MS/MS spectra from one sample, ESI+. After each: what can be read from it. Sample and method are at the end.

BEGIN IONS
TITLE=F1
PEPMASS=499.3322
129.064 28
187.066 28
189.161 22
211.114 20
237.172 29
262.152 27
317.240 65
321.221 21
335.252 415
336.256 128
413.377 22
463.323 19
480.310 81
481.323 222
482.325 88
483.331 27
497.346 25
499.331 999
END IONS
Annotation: Tentative formulas, best first: C26H48N2O5P+ (87% of fragment height). Neutral losses: H2O to 481.323. RT = 10.3 min

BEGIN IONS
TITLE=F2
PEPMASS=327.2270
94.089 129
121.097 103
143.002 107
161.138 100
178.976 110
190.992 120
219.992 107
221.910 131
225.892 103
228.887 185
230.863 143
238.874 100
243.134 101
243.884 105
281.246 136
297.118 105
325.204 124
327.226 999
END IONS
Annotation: Tentative composition C20H32NaO2+. This scan alone may not settle the call. Some main peaks are unassigned, so the spectrum may be mixed. RT = 12.2 min

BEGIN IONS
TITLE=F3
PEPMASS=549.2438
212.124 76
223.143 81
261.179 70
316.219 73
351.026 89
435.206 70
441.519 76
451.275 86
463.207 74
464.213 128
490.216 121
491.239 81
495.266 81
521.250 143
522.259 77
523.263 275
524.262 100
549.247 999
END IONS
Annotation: Neutral losses: CO to 521.250. RT = 11.8 min

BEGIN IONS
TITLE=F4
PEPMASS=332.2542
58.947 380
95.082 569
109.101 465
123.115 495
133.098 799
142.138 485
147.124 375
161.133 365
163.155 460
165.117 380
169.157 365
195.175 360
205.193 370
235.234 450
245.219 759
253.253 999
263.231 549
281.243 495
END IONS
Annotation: Tentative composition C21H34NO2+. This scan alone may not settle the call. Some main peaks are unassigned, so the spectrum may be mixed. RT = 12.4 min

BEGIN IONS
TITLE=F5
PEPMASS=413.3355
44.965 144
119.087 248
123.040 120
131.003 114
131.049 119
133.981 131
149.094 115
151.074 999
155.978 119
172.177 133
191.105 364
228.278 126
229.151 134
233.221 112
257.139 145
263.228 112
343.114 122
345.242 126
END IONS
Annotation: Tentative formulas, best first: C23H45N2O4+ (47% of fragment height). RT = 10.1 min

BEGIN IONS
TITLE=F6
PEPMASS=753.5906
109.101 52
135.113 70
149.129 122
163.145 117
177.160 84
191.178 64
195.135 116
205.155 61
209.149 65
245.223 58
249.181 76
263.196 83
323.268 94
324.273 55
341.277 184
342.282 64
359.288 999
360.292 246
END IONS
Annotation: Tentative formulas, best first: C43H82N2O6P+ (100% of fragment height). RT = 10.0 min

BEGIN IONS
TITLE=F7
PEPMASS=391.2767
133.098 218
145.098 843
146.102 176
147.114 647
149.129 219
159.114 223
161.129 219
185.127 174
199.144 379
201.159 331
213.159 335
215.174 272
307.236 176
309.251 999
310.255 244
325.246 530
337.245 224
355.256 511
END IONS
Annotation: Tentative formulas, best first: C19H39N2O6+ (88% of fragment height). Neutral losses: 2 H2O to 355.256, 3 H2O to 337.245. RT = 8.0 min

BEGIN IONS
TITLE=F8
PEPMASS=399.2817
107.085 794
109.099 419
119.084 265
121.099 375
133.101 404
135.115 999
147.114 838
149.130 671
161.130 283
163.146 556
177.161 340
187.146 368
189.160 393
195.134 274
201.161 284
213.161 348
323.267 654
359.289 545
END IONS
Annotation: Likely Lithocholic acid, CC(CCC(=O)O)C1CCC2C3CCC4CC(O)CCC4(C)C3CCC12C or a close isomer (C24H40O3, [M+Na]+). This scan alone may not settle the call. Estimated probability 0.80. RT = 10.0 min.
Ranked candidates for C24H40O3 [M+Na]+: Lithocholic acid, CC(CCC(=O)O)C1CCC2C3CCC4CC(O)CCC4(C)C3CCC12C: 0.41; CC(CCC(=O)O)C1CCC2C3CCC4CCCCC4(C)C3C(O)CC12C: 0.08; 7alpha-Hydroxy-5beta-cholan-24-oic Acid, CC(CCC(=O)O)C1CCC2C3C(O)CC4CCCCC4(C)C3CCC12C: 0.07; CC(CCC(=O)O)C1CCC2C3CC(O)C4CCCCC4(C)C3CCC12C: 0.03; CC(CCC(=O)O)C1CCC2C3CCC4CC(O)CCC4C3CCCC12C: 0.03; something else: 0.38
Fragment ions: 195.134 C10H20NaO2+

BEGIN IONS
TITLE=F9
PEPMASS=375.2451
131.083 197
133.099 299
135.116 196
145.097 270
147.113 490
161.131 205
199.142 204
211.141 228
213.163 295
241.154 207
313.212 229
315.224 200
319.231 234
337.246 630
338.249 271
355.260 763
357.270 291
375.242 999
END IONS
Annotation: Tentative composition C22H35N2OS+. Some main peaks are unassigned, so the spectrum may be mixed. RT = 8.7 min

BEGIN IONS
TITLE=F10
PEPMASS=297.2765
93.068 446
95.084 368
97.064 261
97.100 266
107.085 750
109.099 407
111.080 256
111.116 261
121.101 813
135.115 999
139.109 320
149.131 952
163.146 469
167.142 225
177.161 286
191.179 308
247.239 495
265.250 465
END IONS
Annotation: Tentatively the lipid FA 18:1 methyl ester (C19H36O2, [M+H]+). Estimated probability 0.57. RT = 12.0 min.
Fragment ions: 95.084 C7H11+; 97.064 C6H9O+; 97.100 C7H13+; 107.085 C8H11+; 111.080 C7H11O+; 111.116 C8H15+; 121.101 C9H13+; 135.115 C10H15+; 149.131 C11H17+; 167.142 C11H19O+; 247.239 C18H31+; 265.250 C18H33O+

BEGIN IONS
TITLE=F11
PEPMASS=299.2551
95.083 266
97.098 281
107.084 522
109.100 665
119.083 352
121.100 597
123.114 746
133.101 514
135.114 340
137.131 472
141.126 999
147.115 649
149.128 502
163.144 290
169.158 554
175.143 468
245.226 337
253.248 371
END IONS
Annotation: Tentatively 10-Oxooctadecanoic acid, CCCCCCCCC(=O)CCCCCCCCC(=O)O (C18H34O3, [M+H]+). Some main peaks are unassigned, so the spectrum may be mixed. RT = 10.7 min

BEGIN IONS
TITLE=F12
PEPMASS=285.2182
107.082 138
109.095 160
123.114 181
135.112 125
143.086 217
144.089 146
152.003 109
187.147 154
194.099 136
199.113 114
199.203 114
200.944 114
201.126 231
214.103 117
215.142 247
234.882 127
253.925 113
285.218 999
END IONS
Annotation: Tentative composition C20H29O+. This scan alone may not settle the call. Some main peaks are unassigned, so the spectrum may be mixed. RT = 11.2 min

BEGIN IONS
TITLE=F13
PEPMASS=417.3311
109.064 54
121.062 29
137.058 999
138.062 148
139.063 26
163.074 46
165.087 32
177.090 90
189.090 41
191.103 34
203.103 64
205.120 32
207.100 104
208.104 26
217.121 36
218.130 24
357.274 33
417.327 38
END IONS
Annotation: Tentative composition C27H45O3+. This scan alone may not settle the call. Estimated probability 0.80. RT = 10.4 min.
Fragment ions: 109.064 C7H9O+; 137.058 C8H9O2+; 163.074 C10H11O2+; 177.090 C11H13O2+; 189.090 C12H13O2+; 207.100 C12H15O3+

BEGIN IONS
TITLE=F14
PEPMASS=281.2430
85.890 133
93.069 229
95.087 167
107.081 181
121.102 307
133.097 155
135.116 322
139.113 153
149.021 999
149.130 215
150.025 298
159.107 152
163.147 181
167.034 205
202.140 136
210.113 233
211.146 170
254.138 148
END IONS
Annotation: No annotation. RT = 10.7 min

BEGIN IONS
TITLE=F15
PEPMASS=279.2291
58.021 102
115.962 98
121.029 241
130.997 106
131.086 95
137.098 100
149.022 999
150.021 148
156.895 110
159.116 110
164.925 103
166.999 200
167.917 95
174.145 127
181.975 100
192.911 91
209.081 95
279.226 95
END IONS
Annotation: Tentative composition C18H31O2+. This scan alone may not settle the call. Some main peaks are unassigned, so the spectrum may be mixed. RT = 11.8 min

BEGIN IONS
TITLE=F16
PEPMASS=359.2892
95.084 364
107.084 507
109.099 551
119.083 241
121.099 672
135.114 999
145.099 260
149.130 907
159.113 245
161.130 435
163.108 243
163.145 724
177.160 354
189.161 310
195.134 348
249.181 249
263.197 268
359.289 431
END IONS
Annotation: Tentative formulas, best first: C19H39N2O4+ (100% of fragment height). RT = 10.0 min

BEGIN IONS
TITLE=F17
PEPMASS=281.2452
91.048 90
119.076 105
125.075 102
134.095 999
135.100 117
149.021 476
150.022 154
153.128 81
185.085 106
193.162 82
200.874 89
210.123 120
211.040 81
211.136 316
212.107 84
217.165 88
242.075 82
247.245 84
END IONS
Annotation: Tentative composition C18H33O2+. This scan alone may not settle the call. Some main peaks are unassigned, so the spectrum may be mixed. RT = 12.3 min

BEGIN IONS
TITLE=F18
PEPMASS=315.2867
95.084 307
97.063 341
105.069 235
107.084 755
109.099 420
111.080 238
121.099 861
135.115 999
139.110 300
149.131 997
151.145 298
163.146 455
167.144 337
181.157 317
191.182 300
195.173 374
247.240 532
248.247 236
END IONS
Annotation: Ion C19H39O3+, likely [M+H]+ of C19H38O3; structure open. Some main peaks are unassigned, so the spectrum may be mixed. RT = 12.0 min

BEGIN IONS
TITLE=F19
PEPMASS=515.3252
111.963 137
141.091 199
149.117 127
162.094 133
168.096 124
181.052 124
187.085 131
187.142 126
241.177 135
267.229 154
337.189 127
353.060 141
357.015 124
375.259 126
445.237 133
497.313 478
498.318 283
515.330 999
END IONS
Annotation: Neutral losses: H2O to 497.313. Low-mass fragments fit 149.117 C7H17O3+. RT = 9.3 min

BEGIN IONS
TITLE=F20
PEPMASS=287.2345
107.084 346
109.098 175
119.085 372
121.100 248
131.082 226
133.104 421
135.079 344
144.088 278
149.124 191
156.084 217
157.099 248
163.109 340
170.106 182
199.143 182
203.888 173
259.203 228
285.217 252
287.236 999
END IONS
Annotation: Tentative composition C20H31O+. Some main peaks are unassigned, so the spectrum may be mixed. RT = 12.0 min

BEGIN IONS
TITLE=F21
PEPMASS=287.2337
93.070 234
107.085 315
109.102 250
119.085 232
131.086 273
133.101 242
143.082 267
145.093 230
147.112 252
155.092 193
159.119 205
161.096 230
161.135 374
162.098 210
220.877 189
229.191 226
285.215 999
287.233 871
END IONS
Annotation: Ion formula C20H31O+; adduct and structure open. This scan alone may not settle the call. Some main peaks are unassigned, so the spectrum may be mixed. RT = 11.5 min

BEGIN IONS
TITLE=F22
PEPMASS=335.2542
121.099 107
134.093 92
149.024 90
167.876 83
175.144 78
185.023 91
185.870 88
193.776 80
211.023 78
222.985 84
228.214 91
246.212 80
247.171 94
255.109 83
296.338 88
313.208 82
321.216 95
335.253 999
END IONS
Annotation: Ion formula C19H36NaO3+; adduct and structure open. This ion alone may not settle the call. RT = 12.2 min

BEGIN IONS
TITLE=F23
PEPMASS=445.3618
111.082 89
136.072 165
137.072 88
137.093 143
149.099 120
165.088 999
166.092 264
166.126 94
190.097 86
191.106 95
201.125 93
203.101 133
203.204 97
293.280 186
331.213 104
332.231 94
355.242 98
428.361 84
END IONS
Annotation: Tentative composition C29H49O3+. This scan alone may not settle the call. Some main peaks are unassigned, so the spectrum may be mixed. RT = 11.4 min

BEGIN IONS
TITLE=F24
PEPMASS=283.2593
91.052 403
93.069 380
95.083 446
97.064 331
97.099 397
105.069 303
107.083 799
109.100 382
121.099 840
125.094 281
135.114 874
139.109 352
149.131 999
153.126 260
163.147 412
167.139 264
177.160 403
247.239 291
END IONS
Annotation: Ion formula C18H35O2+; adduct and structure open. This ion alone may not settle the call. Some main peaks are unassigned, so the spectrum may be mixed. RT = 10.3 min

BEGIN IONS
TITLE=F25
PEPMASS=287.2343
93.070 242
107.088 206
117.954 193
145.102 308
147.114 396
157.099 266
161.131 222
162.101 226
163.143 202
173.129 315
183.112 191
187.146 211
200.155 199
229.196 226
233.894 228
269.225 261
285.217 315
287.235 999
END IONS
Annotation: Ion formula C20H31O+; adduct and structure open. This scan alone may not settle the call. Some main peaks are unassigned, so the spectrum may be mixed. RT = 12.5 min

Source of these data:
Species: Homo sapiens
MS platform: maXis
Study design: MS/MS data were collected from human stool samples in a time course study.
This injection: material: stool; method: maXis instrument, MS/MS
Title: Human Stool Study from Human Stool
